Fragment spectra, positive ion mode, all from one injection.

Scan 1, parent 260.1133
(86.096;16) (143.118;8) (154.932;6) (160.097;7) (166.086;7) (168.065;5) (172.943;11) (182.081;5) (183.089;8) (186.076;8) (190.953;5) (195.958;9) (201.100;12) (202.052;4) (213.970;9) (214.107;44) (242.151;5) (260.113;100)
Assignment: Losses from the precursor: CH2O2 to 214.107. Likely formula C11H17NO6 ([M+H]+, ion C11H18NO6+). Likely class: Carboxylic acids and derivatives. Eluted at 0.5 min.
Ranked candidates for C11H17NO6 [M+H]+: COC1=C(NC(C)C(=O)O)CC(O)(CO)CC1=O: 0.12; COC1=C(N(C)CC(=O)O)CC(O)(CO)CC1=O (in silico): 0.03; not listed: 0.85

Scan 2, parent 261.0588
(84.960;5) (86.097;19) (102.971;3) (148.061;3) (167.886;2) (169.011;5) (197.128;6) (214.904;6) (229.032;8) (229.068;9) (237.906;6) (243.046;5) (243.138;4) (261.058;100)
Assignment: Losses from the precursor: CH4O to 229.032. No confident formula. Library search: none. Eluted at 0.5 min.

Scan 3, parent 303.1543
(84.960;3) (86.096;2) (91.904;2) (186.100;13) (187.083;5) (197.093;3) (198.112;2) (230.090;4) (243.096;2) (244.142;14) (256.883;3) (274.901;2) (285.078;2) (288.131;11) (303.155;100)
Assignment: [M+H]+ of C13H22N2O6; a weak lead is COC1=C(NCC(C)O)CC(O)(CO)CC1=NCC(=O)O or something close to it. Eluted at 0.5 min.
Ranked candidates for C13H22N2O6 [M+H]+: Palythinol, COC1=C(NC(C)CO)CC(O)(CO)CC1=NCC(=O)O: 0.30; COC1=C(NCC(C)O)CC(O)(CO)CC1=NCC(=O)O: 0.19; CN=C1CC(O)(CO)CC(NC(C(=O)O)C(C)O)=C1OC: 0.09; not listed: 0.42

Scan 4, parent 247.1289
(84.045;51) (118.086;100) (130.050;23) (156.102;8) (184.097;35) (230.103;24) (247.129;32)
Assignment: Losses from the precursor: NH3 to 230.103, C5H7NO3 to 118.086. Likely gamma-glutamylvaline, CC(C)C(NC(=O)CCC(N)C(=O)O)C(=O)O (C10H18N2O5, [M+H]+). Likely class: Carboxylic acids and derivatives. Eluted at 0.5 min.
Ranked candidates for C10H18N2O5 [M+H]+: gamma-glutamylvaline, CC(C)C(NC(=O)CCC(N)C(=O)O)C(=O)O: 0.72; 2-amino-5-[[(1S)-1-carboxybutyl]amino]-5-oxopentanoic acid, CCCC(NC(=O)CCC(N)C(=O)O)C(=O)O: 0.08; not listed: 0.20

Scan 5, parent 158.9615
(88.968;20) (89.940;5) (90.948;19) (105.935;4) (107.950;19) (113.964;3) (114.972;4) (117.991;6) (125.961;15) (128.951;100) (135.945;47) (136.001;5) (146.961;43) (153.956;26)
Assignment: Reads as inorganic or metal-containing ion. Eluted at 0.6 min.

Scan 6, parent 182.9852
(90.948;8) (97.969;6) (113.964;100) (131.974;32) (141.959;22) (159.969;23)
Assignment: Reads as inorganic or metal-containing ion. Eluted at 0.6 min.

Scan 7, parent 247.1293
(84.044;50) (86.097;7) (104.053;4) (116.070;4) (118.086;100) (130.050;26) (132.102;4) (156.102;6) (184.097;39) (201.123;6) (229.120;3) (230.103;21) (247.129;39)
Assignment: Losses from the precursor: NH3 to 230.103, C5H7NO3 to 118.086. Main product ions: 184.097 C9H14NO3+, 130.050 C5H8NO3+, 118.086 C5H12NO2+, 84.044 C4H6NO+. Likely gamma-glutamylvaline, CC(C)C(NC(=O)CCC(N)C(=O)O)C(=O)O (C10H18N2O5, [M+H]+). Likely class: Carboxylic acids and derivatives. Eluted at 0.6 min.
Ranked candidates for C10H18N2O5 [M+H]+: gamma-glutamylvaline, CC(C)C(NC(=O)CCC(N)C(=O)O)C(=O)O: 0.72; 2-amino-5-[[(1S)-1-carboxybutyl]amino]-5-oxopentanoic acid, CCCC(NC(=O)CCC(N)C(=O)O)C(=O)O: 0.08; not listed: 0.20

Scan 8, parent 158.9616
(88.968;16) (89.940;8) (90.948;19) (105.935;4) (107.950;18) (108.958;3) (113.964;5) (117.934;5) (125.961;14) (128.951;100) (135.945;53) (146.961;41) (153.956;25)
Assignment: Reads as inorganic or metal-containing ion. Eluted at 0.7 min.

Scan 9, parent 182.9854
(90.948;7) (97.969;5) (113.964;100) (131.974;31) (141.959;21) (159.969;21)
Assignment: Reads as inorganic or metal-containing ion. Eluted at 0.7 min.

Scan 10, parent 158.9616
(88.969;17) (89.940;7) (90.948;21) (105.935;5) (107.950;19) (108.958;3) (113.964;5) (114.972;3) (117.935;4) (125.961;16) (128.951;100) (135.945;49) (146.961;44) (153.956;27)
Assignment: Reads as inorganic or metal-containing ion. Eluted at 0.8 min.

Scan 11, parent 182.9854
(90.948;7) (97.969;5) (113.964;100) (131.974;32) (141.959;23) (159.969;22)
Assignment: Reads as inorganic or metal-containing ion. Eluted at 0.8 min.

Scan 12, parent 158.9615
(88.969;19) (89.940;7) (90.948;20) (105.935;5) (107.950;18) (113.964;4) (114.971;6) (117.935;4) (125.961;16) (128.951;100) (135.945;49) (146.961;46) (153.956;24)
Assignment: Reads as inorganic or metal-containing ion. Eluted at 0.8 min.

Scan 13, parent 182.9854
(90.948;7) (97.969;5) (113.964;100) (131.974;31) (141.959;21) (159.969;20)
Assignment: Reads as inorganic or metal-containing ion. Eluted at 0.9 min.

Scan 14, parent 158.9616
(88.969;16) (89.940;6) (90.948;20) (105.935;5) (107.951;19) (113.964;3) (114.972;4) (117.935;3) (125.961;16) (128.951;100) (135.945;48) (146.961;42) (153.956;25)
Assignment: Reads as inorganic or metal-containing ion. Eluted at 0.9 min.

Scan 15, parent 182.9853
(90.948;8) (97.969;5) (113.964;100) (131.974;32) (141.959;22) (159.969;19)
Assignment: Reads as inorganic or metal-containing ion. Eluted at 1.0 min.

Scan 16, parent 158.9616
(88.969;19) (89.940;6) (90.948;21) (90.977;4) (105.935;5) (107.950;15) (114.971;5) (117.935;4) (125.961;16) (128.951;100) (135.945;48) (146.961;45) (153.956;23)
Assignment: Reads as inorganic or metal-containing ion. Eluted at 1.1 min.

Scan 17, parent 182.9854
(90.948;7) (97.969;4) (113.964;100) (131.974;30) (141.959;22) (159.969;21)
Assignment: Reads as inorganic or metal-containing ion. Eluted at 1.1 min.

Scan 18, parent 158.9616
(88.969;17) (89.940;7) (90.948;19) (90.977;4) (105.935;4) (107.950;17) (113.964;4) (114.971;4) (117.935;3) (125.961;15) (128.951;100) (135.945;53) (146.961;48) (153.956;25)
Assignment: Reads as inorganic or metal-containing ion. Eluted at 1.2 min.

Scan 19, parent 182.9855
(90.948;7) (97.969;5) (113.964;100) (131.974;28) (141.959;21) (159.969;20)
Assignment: Reads as inorganic or metal-containing ion. Eluted at 1.2 min.

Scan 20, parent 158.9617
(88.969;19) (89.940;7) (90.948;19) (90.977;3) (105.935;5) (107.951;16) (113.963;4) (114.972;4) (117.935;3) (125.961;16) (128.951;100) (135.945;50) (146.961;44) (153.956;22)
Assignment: Reads as inorganic or metal-containing ion. Eluted at 1.3 min.

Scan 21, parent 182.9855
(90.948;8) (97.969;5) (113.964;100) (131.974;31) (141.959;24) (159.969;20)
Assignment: Reads as inorganic or metal-containing ion. Eluted at 1.3 min.

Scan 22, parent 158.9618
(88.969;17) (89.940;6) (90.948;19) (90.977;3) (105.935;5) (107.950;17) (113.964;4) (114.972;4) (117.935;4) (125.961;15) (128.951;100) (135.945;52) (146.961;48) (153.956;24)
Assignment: Reads as inorganic or metal-containing ion. Eluted at 1.4 min.

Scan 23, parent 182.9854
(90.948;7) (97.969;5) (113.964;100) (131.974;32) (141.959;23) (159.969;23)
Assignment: Reads as inorganic or metal-containing ion. Eluted at 1.4 min.

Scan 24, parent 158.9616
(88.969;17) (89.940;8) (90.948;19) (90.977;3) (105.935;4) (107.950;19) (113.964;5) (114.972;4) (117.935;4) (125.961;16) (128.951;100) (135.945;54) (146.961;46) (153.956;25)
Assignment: Reads as inorganic or metal-containing ion. Eluted at 1.4 min.

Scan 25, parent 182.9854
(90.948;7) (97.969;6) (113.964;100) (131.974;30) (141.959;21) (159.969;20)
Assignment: Reads as inorganic or metal-containing ion. Eluted at 1.5 min.

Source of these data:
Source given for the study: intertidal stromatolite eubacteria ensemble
Mass spectrometer: Q Exactive
Preparation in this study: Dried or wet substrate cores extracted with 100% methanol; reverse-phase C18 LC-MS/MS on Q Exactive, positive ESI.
Core depth: top
Extract: methanol (100%)
Method: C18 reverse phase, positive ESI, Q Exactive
Material: stromatolite substrate core
Title: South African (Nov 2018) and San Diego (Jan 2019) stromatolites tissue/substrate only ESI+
